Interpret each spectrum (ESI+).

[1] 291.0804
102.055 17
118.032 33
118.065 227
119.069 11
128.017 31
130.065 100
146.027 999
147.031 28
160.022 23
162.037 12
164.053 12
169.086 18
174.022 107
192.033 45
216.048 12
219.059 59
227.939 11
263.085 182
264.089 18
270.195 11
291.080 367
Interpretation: Best ion formula, uncertain: C14H15N2O3S+. Estimated probability 0.69. Retention 206 s.
Peak formulas, by exact mass: 118.065 = C8H8N+; 130.065 = C9H8N+; 146.027 = C5H8NO2S+; 174.022 = C6H8NO3S+; 219.059 = C11H11N2OS+; 263.085 = C13H15N2O2S+; 291.080 = C14H15N2O3S+ (precursor)

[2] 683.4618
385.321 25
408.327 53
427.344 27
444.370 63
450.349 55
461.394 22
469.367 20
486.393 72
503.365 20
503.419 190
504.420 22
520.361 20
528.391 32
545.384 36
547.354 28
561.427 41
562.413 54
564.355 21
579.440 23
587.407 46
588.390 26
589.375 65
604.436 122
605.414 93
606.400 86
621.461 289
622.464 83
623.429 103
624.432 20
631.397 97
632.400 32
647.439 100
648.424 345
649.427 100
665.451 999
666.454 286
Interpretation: Formula candidates: C33H68N2O10P+, score 0.62; C38H64N2NaO7+, score 0.17. The first would be C33H67N2O10P as [M+H]+. Assuming C33H68N2O10P+: fragment formulas: 665.451 C33H66N2O9P+, 648.424 C33H63NO9P+, 647.439 C33H64N2O8P+, 623.429 C32H64O9P+, 621.461 C32H66N2O7P+, 605.414 C27H62N2O10P+, 604.436 C32H63NO7P+, 587.407 C32H60O7P+, 561.427 C31H62O6P+, 444.370 C25H50NO5+. Losses from the precursor: H2O to 665.451, H2O + NH3 to 648.424. Retention 309 s.

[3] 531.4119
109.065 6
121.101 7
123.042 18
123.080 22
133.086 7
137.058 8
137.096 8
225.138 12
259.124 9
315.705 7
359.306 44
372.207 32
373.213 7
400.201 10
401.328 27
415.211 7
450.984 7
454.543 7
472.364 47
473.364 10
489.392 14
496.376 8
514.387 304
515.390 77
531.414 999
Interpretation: Formula candidates: C27H55N4O6+, score 0.79; C30H56N2NaO4+, score 0.20. Assuming C27H55N4O6+: main product ions: 514.387 C27H52N3O6+, 489.392 C26H53N2O6+, 472.364 C26H50NO6+, 123.080 C8H11O+. Losses from the precursor: NH3 to 514.387. Retention 324 s.

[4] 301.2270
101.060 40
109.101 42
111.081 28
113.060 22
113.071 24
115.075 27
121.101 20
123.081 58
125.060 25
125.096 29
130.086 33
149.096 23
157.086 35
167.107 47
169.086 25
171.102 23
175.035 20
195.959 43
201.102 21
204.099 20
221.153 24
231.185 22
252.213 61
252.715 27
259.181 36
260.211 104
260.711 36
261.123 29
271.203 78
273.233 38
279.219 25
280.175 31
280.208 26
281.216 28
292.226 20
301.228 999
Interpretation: Losses from the precursor: CO to 273.233, C3H6 to 259.181. Fragments with one fitting formula: 149.096 C10H13O+, 125.096 C8H13O+, 123.081 C8H11O+, 121.101 C9H13+, 113.071 C5H9N2O+, 111.081 C7H11O+, 109.101 C8H13+, 101.060 C5H9O2+. Retention 329 s.

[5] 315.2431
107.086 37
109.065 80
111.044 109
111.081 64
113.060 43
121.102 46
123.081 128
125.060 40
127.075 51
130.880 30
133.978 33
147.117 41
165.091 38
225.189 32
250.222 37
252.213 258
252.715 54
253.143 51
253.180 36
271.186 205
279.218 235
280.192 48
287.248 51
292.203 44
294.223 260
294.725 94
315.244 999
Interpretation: Losses from the precursor: CO to 287.248. Fragments with one fitting formula: 147.117 C11H15+, 123.081 C8H11O+, 121.102 C9H13+, 113.060 C6H9O2+, 111.081 C7H11O+, 111.044 C6H7O2+, 109.065 C7H9O+, 107.086 C8H11+. Retention 331 s.

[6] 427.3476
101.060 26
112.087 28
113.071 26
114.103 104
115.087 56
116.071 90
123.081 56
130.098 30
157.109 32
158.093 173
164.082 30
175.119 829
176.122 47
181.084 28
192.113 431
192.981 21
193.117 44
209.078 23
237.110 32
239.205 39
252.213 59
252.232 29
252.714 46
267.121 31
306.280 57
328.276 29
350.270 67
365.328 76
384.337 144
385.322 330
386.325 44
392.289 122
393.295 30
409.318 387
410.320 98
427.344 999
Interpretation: Fragments with one fitting formula: 158.093 C6H12N3O2+, 123.081 C8H11O+, 116.071 C5H10NO2+, 115.087 C5H11N2O+, 114.103 C5H12N3+. Retention 341 s.

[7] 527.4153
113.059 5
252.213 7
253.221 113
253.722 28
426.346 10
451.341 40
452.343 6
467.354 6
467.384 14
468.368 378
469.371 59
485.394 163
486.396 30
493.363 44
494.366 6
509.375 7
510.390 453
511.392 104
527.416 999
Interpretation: Formula candidates: C28H55N4O5+, score 0.53. Assuming C28H55N4O5+: fragment formulas: 510.390 C28H52N3O5+, 485.394 C27H53N2O5+, 468.368 C27H50NO5+. Losses from the precursor: NH3 to 510.390. Retention 351 s.

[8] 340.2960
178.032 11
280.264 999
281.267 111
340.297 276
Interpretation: Best ion formula, uncertain: C19H38N3O2+. Estimated probability 0.79. Retention 404 s.
Peak formulas, by exact mass: 280.264 = C18H34NO+; 340.297 = C19H38N3O2+ (precursor)

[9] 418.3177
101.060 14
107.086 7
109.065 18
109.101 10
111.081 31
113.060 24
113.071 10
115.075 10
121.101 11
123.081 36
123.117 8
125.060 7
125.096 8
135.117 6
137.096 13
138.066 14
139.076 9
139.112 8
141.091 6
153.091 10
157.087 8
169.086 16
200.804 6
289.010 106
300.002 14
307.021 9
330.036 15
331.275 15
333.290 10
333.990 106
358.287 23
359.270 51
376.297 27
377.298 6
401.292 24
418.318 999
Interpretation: Losses from the precursor: NH3 to 401.292. Fragments with one fitting formula: 169.086 C9H13O3+, 157.087 C8H13O3+, 141.091 C8H13O2+, 139.112 C9H15O+, 138.066 C6H8N3O+, 137.096 C9H13O+, 135.117 C10H15+, 125.096 C8H13O+, 125.060 C7H9O2+, 123.117 C9H15+, 123.081 C8H11O+, 121.101 C9H13+, 115.075 C6H11O2+, 113.071 C5H9N2O+, 113.060 C6H9O2+, 111.081 C7H11O+, 109.101 C8H13+, 109.065 C7H9O+, 107.086 C8H11+, 101.060 C5H9O2+. Retention 423 s.

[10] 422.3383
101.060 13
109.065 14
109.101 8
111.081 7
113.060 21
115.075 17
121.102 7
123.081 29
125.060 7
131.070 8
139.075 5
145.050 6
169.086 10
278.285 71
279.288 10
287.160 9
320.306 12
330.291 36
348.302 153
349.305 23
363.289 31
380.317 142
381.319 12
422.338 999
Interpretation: Formula candidates: C24H44N3O3+, score 0.70. The first would be C24H43N3O3 as [M+H]+. Assuming C24H44N3O3+: fragments: 380.317 C23H42NO3+, 363.289 C23H39O3+, 348.302 C21H38N3O+, 330.291 C21H36N3+, 320.306 C20H38N3+, 278.285 C19H36N+, 169.086 C9H13O3+, 131.070 C6H11O3+, 125.060 C7H9O2+, 123.081 C8H11O+, 121.102 C9H13+, 115.075 C6H11O2+, 113.060 C6H9O2+, 111.081 C7H11O+, 109.101 C8H13+, 109.065 C7H9O+, 101.060 C5H9O2+. Retention 424 s.

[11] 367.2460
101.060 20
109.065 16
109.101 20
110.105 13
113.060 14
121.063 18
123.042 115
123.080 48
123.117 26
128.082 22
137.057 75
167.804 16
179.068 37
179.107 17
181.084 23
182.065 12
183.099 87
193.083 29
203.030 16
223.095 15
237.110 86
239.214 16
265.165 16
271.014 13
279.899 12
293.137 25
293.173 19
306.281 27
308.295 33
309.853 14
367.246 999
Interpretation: Best ion formula, uncertain: C19H36NaO5+. Estimated probability 0.69. Retention 481 s.
Peak formulas, by exact mass: 101.060 = C5H9O2+; 109.065 = C7H9O+; 109.101 = C8H13+; 113.060 = C6H9O2+; 121.063 = C6H10NaO+; 123.042 = C5H8NaO2+; 123.080 = C8H11O+; 123.117 = C9H15+; 137.057 = C6H10NaO2+; 179.068 = C8H12NaO3+; 179.107 = C11H15O2+; 181.084 = C8H14NaO3+; 183.099 = C8H16NaO3+; 193.083 = C9H14NaO3+; 237.110 = C11H18NaO4+; 293.173 = C15H26NaO4+; 367.246 = C19H36NaO5+ (precursor)
Ranked candidates for C19H36O5 [M+Na]+: bempedoic acid, CC(C)(CCCCCC(O)CCCCCC(C)(C)C(=O)O)C(=O)O 10%; none of these 90%

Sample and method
Organism or sample type: Pseudomonas sp. GV101
Mass spectrometer: Q Exactive
Strain: Pseudomonas sp. GV101
Material: culture supernatant
Method: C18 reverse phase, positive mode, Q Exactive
Extract: methanol-water (1:1)
Medium: R2A
Dataset: Populus trees 153 microbial isolates
